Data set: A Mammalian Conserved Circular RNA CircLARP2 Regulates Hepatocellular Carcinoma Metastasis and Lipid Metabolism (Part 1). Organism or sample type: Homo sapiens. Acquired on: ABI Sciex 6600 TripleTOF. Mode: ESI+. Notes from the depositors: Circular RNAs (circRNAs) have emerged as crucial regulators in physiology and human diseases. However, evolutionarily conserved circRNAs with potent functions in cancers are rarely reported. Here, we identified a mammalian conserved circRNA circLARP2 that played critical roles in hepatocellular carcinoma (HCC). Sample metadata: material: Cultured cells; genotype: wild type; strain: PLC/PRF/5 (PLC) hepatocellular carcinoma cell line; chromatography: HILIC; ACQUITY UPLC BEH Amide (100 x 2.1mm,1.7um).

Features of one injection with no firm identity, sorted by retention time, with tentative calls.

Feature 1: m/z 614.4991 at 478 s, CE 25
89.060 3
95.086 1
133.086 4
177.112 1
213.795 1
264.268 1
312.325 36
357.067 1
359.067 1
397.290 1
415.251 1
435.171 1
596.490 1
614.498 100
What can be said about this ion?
Fragments with one fitting formula: 133.086 C6H13O3+, 89.060 C4H9O2+. No confident formula. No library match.

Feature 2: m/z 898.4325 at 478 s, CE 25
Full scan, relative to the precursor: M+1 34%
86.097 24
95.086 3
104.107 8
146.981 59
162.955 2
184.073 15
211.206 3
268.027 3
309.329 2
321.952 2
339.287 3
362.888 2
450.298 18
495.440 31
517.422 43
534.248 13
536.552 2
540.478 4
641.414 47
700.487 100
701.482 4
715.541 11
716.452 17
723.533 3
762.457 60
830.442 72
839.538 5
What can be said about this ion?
Fragments with one fitting formula: 104.107 C5H14NO+, 86.097 C5H12N+. No confident formula. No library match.

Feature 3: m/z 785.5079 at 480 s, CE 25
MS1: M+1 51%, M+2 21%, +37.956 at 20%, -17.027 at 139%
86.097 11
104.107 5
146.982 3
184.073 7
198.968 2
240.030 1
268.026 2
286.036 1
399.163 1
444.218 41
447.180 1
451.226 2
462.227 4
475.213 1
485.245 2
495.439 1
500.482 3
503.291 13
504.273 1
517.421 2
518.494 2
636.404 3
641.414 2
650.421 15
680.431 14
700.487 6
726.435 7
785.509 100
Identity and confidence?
Fragments with one fitting formula: 104.107 C5H14NO+, 86.097 C5H12N+. No confident formula. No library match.

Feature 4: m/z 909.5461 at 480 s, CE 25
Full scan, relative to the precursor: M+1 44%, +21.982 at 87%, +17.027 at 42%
79.054 5 C6H7+
81.070 9 C6H9+
83.086 6 C6H11+
86.097 6
91.054 7 C7H7+
93.070 7 C7H9+
95.086 10 C7H11+
97.101 4
104.107 6
105.070 4
107.086 4 C8H11+
109.101 6 C8H13+
117.070 4
119.085 4 C9H11+
121.101 6 C9H13+
131.085 6 C10H11+
133.101 4
135.117 4 C10H15+
145.101 4 C11H13+
146.981 3
184.073 5
265.253 6 C18H33O+
269.226 5 C20H29+
293.225 7 C15H34O3P+
311.236 10 C15H36O4P+
339.289 30 C21H39O3+
367.263 11 C25H35O2+
649.517 100 C36H74O7P+
What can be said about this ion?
Ion C49H82O13P+, likely [M+H]+ of C49H81O13P; structure open.

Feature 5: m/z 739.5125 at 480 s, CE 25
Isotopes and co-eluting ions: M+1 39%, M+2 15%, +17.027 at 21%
86.096 30 C5H12N+
104.106 5
146.981 3
162.955 69 C2H5KO4P+
184.073 10
206.055 4
304.260 3
362.155 5
378.985 2
438.061 4
500.480 2
556.448 21 C32H63NO4P+
680.440 100
739.513 48 C39H77KN2O6P+ (precursor)
Best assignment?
Best ion formula, uncertain: C39H77KN2O6P+. This ion alone may not settle the call.

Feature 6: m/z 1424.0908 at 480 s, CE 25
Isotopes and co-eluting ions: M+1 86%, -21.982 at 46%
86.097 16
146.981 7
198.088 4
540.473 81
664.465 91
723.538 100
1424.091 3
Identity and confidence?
Ion formula C78H154N4NaO12P2+; adduct and structure open. This ion alone may not settle the call. Much of the strong signal is not assigned to this ion.

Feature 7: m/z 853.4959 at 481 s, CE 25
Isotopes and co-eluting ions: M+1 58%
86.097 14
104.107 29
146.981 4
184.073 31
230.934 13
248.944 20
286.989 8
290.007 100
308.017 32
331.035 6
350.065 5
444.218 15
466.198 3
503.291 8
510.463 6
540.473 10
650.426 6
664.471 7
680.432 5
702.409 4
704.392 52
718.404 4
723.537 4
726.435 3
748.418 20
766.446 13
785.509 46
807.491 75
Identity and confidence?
Precursor loses CH2O2 to 807.491. Fragments with one fitting formula: 104.107 C5H14NO+, 86.097 C5H12N+. Often a marker: 104.107 (choline); isomers are possible. No confident formula. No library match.

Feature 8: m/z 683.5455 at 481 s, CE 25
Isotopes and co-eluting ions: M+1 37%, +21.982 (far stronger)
86.097 5 C5H12N+
104.107 2
184.073 100 C5H15NO4P+
262.252 8 C18H32N+
500.482 5 C34H62NO+
624.474 2
683.548 12 C39H76N2O5P+ (precursor)
Identity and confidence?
Ion C39H76N2O5P+, likely [M+H-H2O]+ of C39H77N2O6P; structure open.

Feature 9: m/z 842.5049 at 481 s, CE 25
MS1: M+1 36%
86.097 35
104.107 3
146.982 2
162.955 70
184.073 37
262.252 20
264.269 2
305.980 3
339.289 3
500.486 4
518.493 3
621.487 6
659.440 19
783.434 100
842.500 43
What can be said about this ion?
Precursor loses C3H9N to 783.434. Fragments with one fitting formula: 86.097 C5H12N+. No confident formula. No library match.

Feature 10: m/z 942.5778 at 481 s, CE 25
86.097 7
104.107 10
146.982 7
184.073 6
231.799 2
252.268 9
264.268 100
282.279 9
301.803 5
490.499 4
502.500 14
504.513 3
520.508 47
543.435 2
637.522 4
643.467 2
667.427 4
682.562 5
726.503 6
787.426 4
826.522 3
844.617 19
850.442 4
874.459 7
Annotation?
Fragments with one fitting formula: 104.107 C5H14NO+, 86.097 C5H12N+. No confident formula. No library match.

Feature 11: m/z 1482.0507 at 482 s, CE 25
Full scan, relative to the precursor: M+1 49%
86.097 7 C5H12N+
104.107 4
184.073 100
198.088 2
540.475 9
664.466 10
678.505 9
723.539 11
804.552 10
1482.060 3 C80H152N2NaO16P2+ (precursor)
What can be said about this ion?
Tentatively the lipid PC 32:2 (C40H76NO8P, [2M+Na]+). This ion alone may not settle the call.

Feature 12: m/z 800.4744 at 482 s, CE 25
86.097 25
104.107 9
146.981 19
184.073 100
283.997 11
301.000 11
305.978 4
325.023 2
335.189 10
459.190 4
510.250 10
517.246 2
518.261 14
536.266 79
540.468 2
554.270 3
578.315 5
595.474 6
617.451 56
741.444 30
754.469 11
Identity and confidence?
Fragments with one fitting formula: 104.107 C5H14NO+, 86.097 C5H12N+. No confident formula. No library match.

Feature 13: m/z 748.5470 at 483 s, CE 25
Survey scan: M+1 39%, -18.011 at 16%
86.097 3
184.073 100 C5H15NO4P+
748.547 7 C40H79NO9P+ (precursor)
Which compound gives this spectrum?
Likely the lipid PC 32:1;O (C40H78NO9P, [M+H]+).

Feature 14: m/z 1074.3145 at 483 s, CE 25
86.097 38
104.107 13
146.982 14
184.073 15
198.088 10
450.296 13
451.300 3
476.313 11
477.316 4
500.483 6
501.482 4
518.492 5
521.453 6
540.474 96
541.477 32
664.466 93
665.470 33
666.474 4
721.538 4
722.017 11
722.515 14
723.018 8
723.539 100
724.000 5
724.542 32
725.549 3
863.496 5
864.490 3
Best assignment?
Fragments with one fitting formula: 104.107 C5H14NO+, 86.097 C5H12N+. No confident formula. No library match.

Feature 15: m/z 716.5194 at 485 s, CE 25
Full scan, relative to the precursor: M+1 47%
86.097 3
184.073 100 C5H15NO4P+
716.524 5 C39H75NO8P+ (precursor)
What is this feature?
Best ion formula, uncertain: C39H75NO8P+.

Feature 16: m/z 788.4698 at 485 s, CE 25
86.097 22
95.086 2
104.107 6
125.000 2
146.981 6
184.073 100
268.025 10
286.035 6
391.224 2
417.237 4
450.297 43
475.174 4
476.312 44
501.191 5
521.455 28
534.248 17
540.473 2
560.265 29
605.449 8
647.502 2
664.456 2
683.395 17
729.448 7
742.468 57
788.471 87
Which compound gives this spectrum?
Precursor loses CH2O2 to 742.468. Fragments with one fitting formula: 104.107 C5H14NO+, 86.097 C5H12N+. No confident formula. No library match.

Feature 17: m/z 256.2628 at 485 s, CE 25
88.076 2 C4H10NO+
102.091 1 C5H12NO+
256.263 100 C16H34NO+ (precursor)
What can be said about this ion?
Ion C16H34NO+, likely [M+H]+ of C16H33NO; structure open.
Candidates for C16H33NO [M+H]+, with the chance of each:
Palmitamide, CCCCCCCCCCCCCCCC(N)=O 0.26
N-methylpentadecanamide, CCCCCCCCCCCCCCC(=O)NC 0.04
N-tetradecylacetamide, CCCCCCCCCCCCCCNC(C)=O 0.04
not listed 0.66

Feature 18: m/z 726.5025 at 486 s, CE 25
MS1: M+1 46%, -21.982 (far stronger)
86.097 27 C5H12N+
95.086 2
146.981 100 C2H5NaO4P+
184.073 3
211.205 3
413.205 2
439.221 3
521.455 38
543.437 91
667.429 63
726.503 72 C38H74NNaO8P+ (precursor)
What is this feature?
Ion C38H74NNaO8P+, likely [M+Na]+ of C38H74NO8P; structure open. Likely class: Glycerophospholipids.

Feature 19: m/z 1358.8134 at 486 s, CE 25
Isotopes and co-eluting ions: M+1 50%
86.097 2
126.055 12 C6H8NO2+
138.055 9 C7H8NO2+
144.065 10 C6H10NO3+
146.982 2
168.065 5 C8H10NO3+
186.076 33 C8H12NO4+
204.086 100 C8H14NO5+
274.091 19
284.295 3
292.102 9
366.139 11 C14H24NO10+
522.523 31
540.535 25
726.499 3
What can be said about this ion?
[M+H]+ of C65H119N3O26; a weak lead is GM2 d18:0/16:0, CCCCCCCCCCCCCCCC(=O)NC(COC1OC(CO)C(OC2OC(CO)C(OC3OC(CO)C(O)C(O)C3NC(C)=O)C(OC3(C(=O)O)CC(O)C(NC(C)=O)C(C(O)C(O)CO)O3)C2O)C(O)C1O)C(O)CCCCCCCCCCCCCCC or something close to it.
Candidates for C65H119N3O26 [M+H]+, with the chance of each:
GM2 d18:0/16:0, CCCCCCCCCCCCCCCC(=O)NC(COC1OC(CO)C(OC2OC(CO)C(OC3OC(CO)C(O)C(O)C3NC(C)=O)C(OC3(C(=O)O)CC(O)C(NC(C)=O)C(C(O)C(O)CO)O3)C2O)C(O)C1O)C(O)CCCCCCCCCCCCCCC 0.15
not listed 0.85
